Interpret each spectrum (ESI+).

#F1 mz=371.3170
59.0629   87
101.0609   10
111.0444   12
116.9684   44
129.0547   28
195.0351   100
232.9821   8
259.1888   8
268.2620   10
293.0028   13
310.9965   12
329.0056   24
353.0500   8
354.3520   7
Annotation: Composition C22H43O4+; not identified further. This scan alone may not settle the call. Some main peaks are unassigned, so the spectrum may be mixed. Retention 4.3 min.

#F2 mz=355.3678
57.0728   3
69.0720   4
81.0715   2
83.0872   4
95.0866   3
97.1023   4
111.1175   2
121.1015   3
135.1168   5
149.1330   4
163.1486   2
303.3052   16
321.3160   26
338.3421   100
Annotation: Neutral losses: NH3 to 338.3421. Assigned ions: 338.3421 C22H44NO+, 135.1168 C10H15+. Ion formula probably C22H47N2O+. Retention 4.6 min.

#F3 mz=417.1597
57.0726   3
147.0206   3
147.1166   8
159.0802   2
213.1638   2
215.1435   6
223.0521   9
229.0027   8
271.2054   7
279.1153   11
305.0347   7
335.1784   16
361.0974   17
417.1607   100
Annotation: Neutral losses: C4H8 to 361.0974. Main product ions: 361.0974 C15H23O6P2+, 335.1784 C19H28O3P+. Likely CC(C)(C)c1ccc(OP2OCC3(COP(O)OC3)CO2)c(C(C)(C)C)c1 (C19H30O6P2, [M+H]+). Likely class: Benzene and substituted derivatives. Retention 4.7 min.
Chance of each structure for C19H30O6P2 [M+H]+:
0.79 CC(C)(C)c1ccc(OP2OCC3(COP(O)OC3)CO2)c(C(C)(C)C)c1
0.21 other

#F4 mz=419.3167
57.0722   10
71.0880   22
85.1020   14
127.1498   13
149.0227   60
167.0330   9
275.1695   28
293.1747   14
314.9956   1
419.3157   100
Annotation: Main product ions: 293.1747 C17H25O4+, 167.0330 C8H7O4+, 149.0227 C8H5O3+, 85.1020 C6H13+. [M+H]+ of C26H42O4; a weak lead is Diisononyl phthalate, CC(C)CCCCCCOC(=O)c1ccccc1C(=O)OCCCCCCC(C)C or something close to it. Retention 4.8 min.
Chance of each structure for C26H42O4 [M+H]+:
0.60 Diisononyl phthalate, CC(C)CCCCCCOC(=O)c1ccccc1C(=O)OCCCCCCC(C)C
0.08 Bis(3,5,5-trimethylhexyl) phthalate, CC(CCOC(=O)c1ccccc1C(=O)OCCC(C)CC(C)(C)C)CC(C)(C)C
0.32 other

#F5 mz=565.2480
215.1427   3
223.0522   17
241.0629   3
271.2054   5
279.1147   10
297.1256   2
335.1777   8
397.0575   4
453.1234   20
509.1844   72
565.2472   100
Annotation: Neutral losses: C4H8 to 509.1844. Fragment formulas: 509.1844 C25H35O7P2+, 453.1234 C21H27O7P2+, 279.1147 C15H20O3P+, 223.0522 C11H12O3P+. Ion formula probably C29H43O7P2+. Retention 4.9 min.

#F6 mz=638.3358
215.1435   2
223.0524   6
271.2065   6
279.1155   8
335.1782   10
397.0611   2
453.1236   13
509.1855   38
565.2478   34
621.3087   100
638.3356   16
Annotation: Neutral losses: NH3 to 621.3087. Main product ions: 621.3087 C33H51O7P2+, 565.2478 C29H43O7P2+, 509.1855 C25H35O7P2+, 453.1236 C21H27O7P2+, 271.2065 C19H27O+, 223.0524 C11H12O3P+. Ion formula probably C33H54NO7P2+. Retention 4.9 min.
Chance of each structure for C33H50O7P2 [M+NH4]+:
0.39 CC(C)(C)c1ccc(OP2OCC3(CO2)COP(=O)(Oc2ccc(C(C)(C)C)cc2C(C)(C)C)OC3)c(C(C)(C)C)c1
0.61 other

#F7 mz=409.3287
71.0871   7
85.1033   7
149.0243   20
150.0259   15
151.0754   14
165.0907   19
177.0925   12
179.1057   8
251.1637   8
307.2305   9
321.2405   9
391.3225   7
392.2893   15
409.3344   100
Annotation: Ion formula probably C25H45O4+. This scan alone may not settle the call. Retention 5.1 min.

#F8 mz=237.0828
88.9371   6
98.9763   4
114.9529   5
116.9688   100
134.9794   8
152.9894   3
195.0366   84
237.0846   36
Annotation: Likely calcium adduct ion: CaC8H21O3S+. Retention 5.1 min.

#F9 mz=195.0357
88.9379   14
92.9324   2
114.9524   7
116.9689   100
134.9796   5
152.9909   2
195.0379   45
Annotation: Reads as inorganic or metal-containing ion. Retention 5.2 min.

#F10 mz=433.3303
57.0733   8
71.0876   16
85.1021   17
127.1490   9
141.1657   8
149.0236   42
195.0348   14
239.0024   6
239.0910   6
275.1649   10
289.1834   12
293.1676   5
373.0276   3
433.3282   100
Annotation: Small ions: 127.1490 C9H19+, 85.1021 C6H13+. Retention 5.2 min.

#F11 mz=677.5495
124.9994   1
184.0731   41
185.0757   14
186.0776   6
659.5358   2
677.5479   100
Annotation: Likely the lipid SM 32:1;O2 (C37H75N2O6P, [M+H]+). The selected precursor is its M+2 isotope peak. Retention 5.2 min.

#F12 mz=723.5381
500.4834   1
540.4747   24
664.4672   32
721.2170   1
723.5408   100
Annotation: Neutral losses: C3H9N to 664.4672. Tentatively the lipid SM 34:2;O2 (C39H77N2O6P, [M+Na]+). Retention 5.4 min.

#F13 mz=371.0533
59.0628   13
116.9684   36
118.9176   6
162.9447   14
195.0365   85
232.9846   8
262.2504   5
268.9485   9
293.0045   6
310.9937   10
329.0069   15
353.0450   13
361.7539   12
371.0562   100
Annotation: Neutral losses: H2O to 353.0450, C3H6 to 329.0069. Retention 5.5 min.

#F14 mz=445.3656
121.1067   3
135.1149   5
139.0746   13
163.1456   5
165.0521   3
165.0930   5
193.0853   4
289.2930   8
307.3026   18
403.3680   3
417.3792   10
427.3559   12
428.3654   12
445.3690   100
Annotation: Neutral losses: H2O to 427.3559. Composition C29H49O3+; not identified further. This scan alone may not settle the call. Retention 5.6 min.

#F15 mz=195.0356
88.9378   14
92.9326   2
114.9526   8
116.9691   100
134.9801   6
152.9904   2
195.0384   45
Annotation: Reads as inorganic or metal-containing ion. Retention 5.7 min.

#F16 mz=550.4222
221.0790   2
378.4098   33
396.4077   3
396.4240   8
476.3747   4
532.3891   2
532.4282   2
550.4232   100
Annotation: Tentatively the lipid LPC O-21:1 (C29H60NO6P, [M+H]+). Retention 5.7 min.

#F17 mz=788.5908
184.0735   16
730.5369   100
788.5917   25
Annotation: Main product ions: 730.5369 C40H77NO8P+, 184.0735 C5H15NO4P+. Ion formula probably C42H83N3O8P+. Retention 5.7 min.
Chance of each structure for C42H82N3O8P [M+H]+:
0.14 CCCCCCCCCCCCCCCC(=O)OCC(COP(=O)([O-])OCC[N+](C)(C)C)OC(=O)CCCCCCCCCCCCC1(CCCC)N=N1
0.05 CCCCCCCCCCCCCCCCCC(=O)OCC(COP(=O)([O-])OCC[N+](C)(C)C)OC(=O)CCCCCCCCCCC1(CCCC)N=N1
0.03 CCCCCCCCCCCCCCCCCC(=O)OCC(COP(=O)([O-])OCC[N+](C)(C)C)OC(=O)CCCCC1(CCCCCCCCCC)N=N1
0.78 other

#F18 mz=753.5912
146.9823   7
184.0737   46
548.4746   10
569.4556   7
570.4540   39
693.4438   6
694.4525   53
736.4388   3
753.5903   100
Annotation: Ion formula probably C43H82N2O6P+. Retention 5.8 min.

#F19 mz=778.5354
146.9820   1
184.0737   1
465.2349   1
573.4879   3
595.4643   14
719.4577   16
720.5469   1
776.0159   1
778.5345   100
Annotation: Ion formula probably C42H78NNaO8P+. Retention 5.9 min.

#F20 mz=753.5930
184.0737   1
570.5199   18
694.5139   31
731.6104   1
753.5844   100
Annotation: Likely the lipid SM 36:1;O2 (C41H83N2O6P, [M+Na]+). Retention 6.7 min.

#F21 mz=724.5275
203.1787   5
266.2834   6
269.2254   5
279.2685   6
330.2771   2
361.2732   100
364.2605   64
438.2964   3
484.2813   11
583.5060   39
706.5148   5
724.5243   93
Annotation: Neutral losses: C2H8NO4P to 583.5060. Assigned ions: 364.2605 C18H39NO4P+, 361.2732 C23H37O3+. Tentatively the lipid PE O-36:5 (C41H74NO7P, [M+H]+). Retention 6.7 min.

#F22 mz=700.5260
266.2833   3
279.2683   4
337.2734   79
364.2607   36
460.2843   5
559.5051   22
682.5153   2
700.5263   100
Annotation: Neutral losses: C2H8NO4P to 559.5051. Assigned ions: 364.2607 C18H39NO4P+, 337.2734 C21H37O3+. Tentatively the lipid PE O-34:3 (C39H74NO7P, [M+H]+). Retention 6.8 min.

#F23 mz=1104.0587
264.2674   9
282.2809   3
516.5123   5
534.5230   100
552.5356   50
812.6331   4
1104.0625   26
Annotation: Ion formula probably C70H139N2O6+. Some main peaks are unassigned, so the spectrum may be mixed. Retention 7.3 min.

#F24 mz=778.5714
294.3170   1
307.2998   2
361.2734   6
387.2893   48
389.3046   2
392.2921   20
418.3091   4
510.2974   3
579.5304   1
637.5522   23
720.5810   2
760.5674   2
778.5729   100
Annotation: Neutral losses: C2H8NO4P to 637.5522. Peaks explained: 392.2921 C20H43NO4P+, 387.2893 C25H39O3+. Tentatively the lipid PE O-40:6 (C45H80NO7P, [M+H]+). Retention 7.4 min.

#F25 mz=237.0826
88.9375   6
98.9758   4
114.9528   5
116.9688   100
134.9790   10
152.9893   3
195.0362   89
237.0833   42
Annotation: Likely calcium adduct ion: CaC8H21O3S+. Retention 7.7 min.

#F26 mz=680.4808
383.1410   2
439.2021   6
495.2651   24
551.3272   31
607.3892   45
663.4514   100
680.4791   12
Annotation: Peaks explained: 663.4514 C42H64O4P+, 607.3892 C38H56O4P+. [M+NH4]+ of C42H63O4P; probably Tris(2,4-di-tert-butylphenyl)phosphate, CC(C)(C)c1ccc(OP(=O)(Oc2ccc(C(C)(C)C)cc2C(C)(C)C)Oc2ccc(C(C)(C)C)cc2C(C)(C)C)c(C(C)(C)C)c1 or a near isomer. Retention 7.7 min.
Chance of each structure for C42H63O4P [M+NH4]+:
0.41 Tris(2,4-di-tert-butylphenyl)phosphate, CC(C)(C)c1ccc(OP(=O)(Oc2ccc(C(C)(C)C)cc2C(C)(C)C)Oc2ccc(C(C)(C)C)cc2C(C)(C)C)c(C(C)(C)C)c1
0.04 tris(3,5-ditert-butylphenyl) phosphate, CC(C)(C)c1cc(OP(=O)(Oc2cc(C(C)(C)C)cc(C(C)(C)C)c2)Oc2cc(C(C)(C)C)cc(C(C)(C)C)c2)cc(C(C)(C)C)c1
0.55 other

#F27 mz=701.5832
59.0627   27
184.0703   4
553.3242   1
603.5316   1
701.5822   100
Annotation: Ion formula probably C43H77N2O5+. This ion alone may not settle the call. Retention 7.7 min.

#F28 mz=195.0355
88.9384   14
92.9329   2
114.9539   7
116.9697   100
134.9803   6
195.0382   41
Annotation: Reads as inorganic or metal-containing ion. Retention 7.8 min.

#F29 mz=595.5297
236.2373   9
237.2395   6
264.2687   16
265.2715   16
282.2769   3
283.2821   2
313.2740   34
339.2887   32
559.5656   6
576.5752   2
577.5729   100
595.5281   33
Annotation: Fragments: 339.2887 C21H39O3+, 313.2740 C19H37O3+. Ion formula probably C37H71O5+. Some main peaks are unassigned, so the spectrum may be mixed. Retention 8.0 min.

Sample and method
Sample origin: Homo sapiens
Material: fasted plasma
Method: positive mode QTOF
Clinical group: bipolar disorder (type I)
Data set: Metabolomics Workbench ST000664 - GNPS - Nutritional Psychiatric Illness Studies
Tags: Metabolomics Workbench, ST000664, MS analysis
